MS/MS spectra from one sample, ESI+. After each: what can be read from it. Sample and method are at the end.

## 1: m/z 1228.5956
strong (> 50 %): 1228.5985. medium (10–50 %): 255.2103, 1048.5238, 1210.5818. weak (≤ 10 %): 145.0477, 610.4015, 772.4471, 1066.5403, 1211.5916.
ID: Composition C56H94NO28+; not identified further. A better scan would help confirm this. tR 3.6 min.

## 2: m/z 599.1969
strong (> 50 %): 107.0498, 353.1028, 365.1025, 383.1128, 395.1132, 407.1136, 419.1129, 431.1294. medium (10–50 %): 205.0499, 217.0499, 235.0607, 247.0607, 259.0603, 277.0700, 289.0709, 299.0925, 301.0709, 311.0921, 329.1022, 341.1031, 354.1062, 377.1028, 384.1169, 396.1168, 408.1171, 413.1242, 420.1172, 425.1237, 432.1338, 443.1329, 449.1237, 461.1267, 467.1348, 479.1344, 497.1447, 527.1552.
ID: Likely Phloretin + C-Hex, C-Hex, O=C(CCc1ccc(O)cc1)c1c(O)c(C2OC(CO)C(O)C(O)C2O)c(O)c(C2OC(CO)C(O)C(O)C2O)c1O (C27H34O15, [M+H]+). Likely class: Linear 1,3-diarylpropanoids. (p = 0.76). tR 3.8 min.
Possible structures for C27H34O15 [M+H]+ (probability): Phloretin + C-Hex, C-Hex, O=C(CCc1ccc(O)cc1)c1c(O)c(C2OC(CO)C(O)C(O)C2O)c(O)c(C2OC(CO)C(O)C(O)C2O)c1O: 76% | O=C(CCc1cc(C2OC(CO)C(O)C(O)C2O)c(O)c(C2OC(CO)C(O)C(O)C2O)c1)c1c(O)cc(O)cc1O: 4% | other: 20%
Fragment ions: 527.1552 C27H27O11+ (H8O4 lost) | 497.1447 C26H25O10+ | 479.1344 C26H23O9+ | 467.1348 C25H23O9+ | 449.1237 C25H21O8+ | 419.1129 C24H19O7+ | 341.1031 C19H17O6+ | 329.1022 C18H17O6+ | 311.0921 C18H15O5+ | 301.0709 C16H13O6+ | 299.0925 C17H15O5+ | 289.0709 C15H13O6+ | 259.0603 C14H11O5+ | 247.0607 C13H11O5+ | 235.0607 C12H11O5+ | 217.0499 C12H9O4+ | 205.0499 C11H9O4+ | 107.0498 C7H7O+ hydroxybenzyl

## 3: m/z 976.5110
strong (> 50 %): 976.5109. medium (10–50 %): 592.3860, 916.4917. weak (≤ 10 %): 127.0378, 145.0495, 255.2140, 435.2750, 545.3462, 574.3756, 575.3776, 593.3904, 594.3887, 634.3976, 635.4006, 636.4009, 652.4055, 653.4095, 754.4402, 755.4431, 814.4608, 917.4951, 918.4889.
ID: Precursor loses C2H4O2 to 916.4917, C12H20O10 to 652.4055. tR 4.0 min.

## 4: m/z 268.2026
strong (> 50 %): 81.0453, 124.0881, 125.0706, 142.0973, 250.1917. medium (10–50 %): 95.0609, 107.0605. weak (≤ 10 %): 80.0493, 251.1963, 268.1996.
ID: [M+H]+ of C14H25N3O2; best candidate, uncertain: CCCCCCCC(=O)NC(CO)Cc1cnc[nH]1. (p = 0.64). tR 3.8 min.
Possible structures for C14H25N3O2 [M+H]+ (probability): CCCCCCCC(=O)NC(CO)Cc1cnc[nH]1: 64% | other: 36%
Fragment ions: 268.1996 precursor | 250.1917 C14H24N3O+ (H2O lost) | 142.0973 C6H12N3O+ | 125.0706 C6H9N2O+ | 124.0881 C6H10N3+ | 107.0605 C6H7N2+ | 95.0609 C5H7N2+ | 81.0453 C4H5N2+ | 80.0493 C5H6N+

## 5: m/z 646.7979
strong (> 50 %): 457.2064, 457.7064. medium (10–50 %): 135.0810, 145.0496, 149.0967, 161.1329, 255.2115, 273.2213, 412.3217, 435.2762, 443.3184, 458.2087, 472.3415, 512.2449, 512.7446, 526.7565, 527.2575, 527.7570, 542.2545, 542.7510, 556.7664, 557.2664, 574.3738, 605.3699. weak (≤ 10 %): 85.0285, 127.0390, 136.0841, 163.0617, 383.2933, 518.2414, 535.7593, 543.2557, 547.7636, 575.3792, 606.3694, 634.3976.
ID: Small ions: 161.1329 C12H17+, 149.0967 C10H13O+, 135.0810 C9H11O+, 127.0390 C6H7O3+, 85.0285 C4H5O2+. tR 3.8 min.

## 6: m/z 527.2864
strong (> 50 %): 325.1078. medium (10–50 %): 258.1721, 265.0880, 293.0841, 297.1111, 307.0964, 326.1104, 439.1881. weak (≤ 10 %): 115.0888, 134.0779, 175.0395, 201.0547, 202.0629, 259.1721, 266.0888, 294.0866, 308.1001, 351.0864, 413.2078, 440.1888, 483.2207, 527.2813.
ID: Tentative composition C28H39N4O6+. (p = 0.57). tR 3.3 min.
Possible structures for C28H38N4O6 [M+H]+ (probability): COc1cc(C2Oc3c(OC)cc(C=CC(=O)NCCCCN)cc3C2C(=O)NCCCCN)ccc1O (in silico): 19% | other: 81%
Fragment ions: 439.1881 C24H27N2O6+ (C4H12N2 lost) | 413.2078 C23H29N2O5+ | 325.1078 C19H17O5+ | 307.0964 C19H15O4+ | 297.1111 C16H15N3O3+• | 201.0547 C12H9O3+ | 175.0395 C10H7O3+

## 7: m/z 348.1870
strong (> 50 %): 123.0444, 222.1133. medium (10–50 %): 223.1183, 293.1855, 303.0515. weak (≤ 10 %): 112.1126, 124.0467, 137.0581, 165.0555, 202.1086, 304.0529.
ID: Small ions: 123.0444 C7H7O2+, 112.1126 C7H14N+. tR 3.7 min.

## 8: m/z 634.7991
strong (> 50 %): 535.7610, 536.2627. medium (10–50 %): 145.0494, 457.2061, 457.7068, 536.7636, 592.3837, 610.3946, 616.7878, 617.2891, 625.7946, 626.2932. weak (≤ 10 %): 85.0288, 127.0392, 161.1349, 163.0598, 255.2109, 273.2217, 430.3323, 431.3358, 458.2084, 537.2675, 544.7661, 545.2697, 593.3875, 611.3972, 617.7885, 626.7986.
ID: Precursor loses H2O to 616.7878. Small ions: 127.0392 C6H7O3+, 85.0288 C4H5O2+. tR 3.8 min.

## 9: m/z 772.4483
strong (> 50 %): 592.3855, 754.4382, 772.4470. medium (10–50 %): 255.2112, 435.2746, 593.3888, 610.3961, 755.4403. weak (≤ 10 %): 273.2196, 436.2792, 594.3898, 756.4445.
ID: Ion C39H66NO14+, likely [M+H]+ of C39H65NO14; structure open. (p = 0.84). tR 3.6 min.
Fragment ions: 772.4470 precursor | 754.4382 C39H64NO13+ (H2O lost) | 610.3961 C33H56NO9+ | 592.3855 C33H54NO8+ | 435.2746 C25H39O6+ | 255.2112 C19H27+

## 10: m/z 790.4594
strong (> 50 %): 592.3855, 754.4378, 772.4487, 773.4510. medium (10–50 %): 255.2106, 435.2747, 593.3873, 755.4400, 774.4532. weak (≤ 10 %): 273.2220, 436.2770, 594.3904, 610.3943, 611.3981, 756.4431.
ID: Tentative composition C39H68NO15+. Another ion of the same compound would help confirm this. (p = 0.65). tR 3.8 min.
Fragment ions: 772.4487 C39H66NO14+ (H2O lost) | 754.4378 C39H64NO13+ (2 H2O lost) | 611.3981 C37H55O7+ | 592.3855 C33H54NO8+ | 435.2747 C25H39O6+ | 273.2220 C19H29O+ | 255.2106 C19H27+

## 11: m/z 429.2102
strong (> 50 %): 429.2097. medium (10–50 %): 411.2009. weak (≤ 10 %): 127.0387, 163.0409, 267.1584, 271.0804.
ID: Tentative composition C19H34NaO9+. (p = 0.72). tR 3.2 min.
Fragment ions: 429.2097 precursor | 411.2009 C19H32NaO8+ (H2O lost) | 271.0804 C10H16NaO7+ | 267.1584 C13H24NaO4+ | 127.0387 C6H7O3+

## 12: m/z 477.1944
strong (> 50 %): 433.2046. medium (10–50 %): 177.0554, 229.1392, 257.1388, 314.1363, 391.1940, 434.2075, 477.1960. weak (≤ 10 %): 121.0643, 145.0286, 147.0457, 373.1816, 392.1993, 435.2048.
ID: Precursor loses CO2 to 433.2046, C3H2O3 to 391.1940. tR 3.9 min.

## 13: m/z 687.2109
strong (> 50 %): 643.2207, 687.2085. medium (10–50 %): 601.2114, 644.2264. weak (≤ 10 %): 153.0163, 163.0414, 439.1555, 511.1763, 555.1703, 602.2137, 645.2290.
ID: Precursor loses CO2 to 643.2207, C3H2O3 to 601.2114. tR 3.5 min.

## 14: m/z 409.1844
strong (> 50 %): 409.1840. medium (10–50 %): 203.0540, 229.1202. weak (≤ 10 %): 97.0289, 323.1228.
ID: Ion C19H30NaO8+, likely [M+Na]+ of C19H30O8; structure open. (p = 0.76). tR 3.2 min.
Possible structures for C19H30O8 [M+Na]+ (probability): CC1=C(O)C(=O)CC(C)(C)C1C=CC(C)OC1OC(CO)C(O)C(O)C1O: 10% | Citroside A, CC(=O)C=C=C1C(C)(C)CC(O)CC1(C)OC1OC(CO)C(O)C(O)C1O: 8% | other: 82%
Fragment ions: 409.1840 precursor | 229.1202 C13H18NaO2+ | 203.0540 C6H12NaO6+ | 97.0289 C5H5O2+

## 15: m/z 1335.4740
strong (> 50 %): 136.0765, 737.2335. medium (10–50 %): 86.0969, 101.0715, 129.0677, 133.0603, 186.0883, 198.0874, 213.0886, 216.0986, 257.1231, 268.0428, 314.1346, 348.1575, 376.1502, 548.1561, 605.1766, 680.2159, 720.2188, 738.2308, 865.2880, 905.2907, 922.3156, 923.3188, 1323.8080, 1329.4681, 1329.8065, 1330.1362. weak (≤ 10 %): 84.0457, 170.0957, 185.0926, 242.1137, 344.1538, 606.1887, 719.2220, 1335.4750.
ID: Small ions: 136.0765 C8H10NO+, 101.0715 C4H9N2O+, 86.0969 C5H12N+. Possible markers: 136.0765 (tyrosine immonium). tR 3.4 min.

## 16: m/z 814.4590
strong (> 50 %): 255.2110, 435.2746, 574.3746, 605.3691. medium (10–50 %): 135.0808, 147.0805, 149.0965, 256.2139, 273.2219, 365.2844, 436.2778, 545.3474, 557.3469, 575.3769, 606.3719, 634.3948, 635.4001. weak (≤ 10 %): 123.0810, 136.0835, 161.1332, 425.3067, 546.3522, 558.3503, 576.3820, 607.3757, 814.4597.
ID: Precursor loses C6H12O6 to 634.3948. Small ions: 161.1332 C12H17+, 149.0965 C10H13O+, 135.0808 C9H11O+, 123.0810 C8H11O+. tR 3.8 min.

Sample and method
Source given for the study: food metagenome
Acquired on: maXis
This injection: method: C18 reversed-phase UHPLC, maXis Impact, positive mode; time: Day 5; extract: ethanol; material: tomato
Study: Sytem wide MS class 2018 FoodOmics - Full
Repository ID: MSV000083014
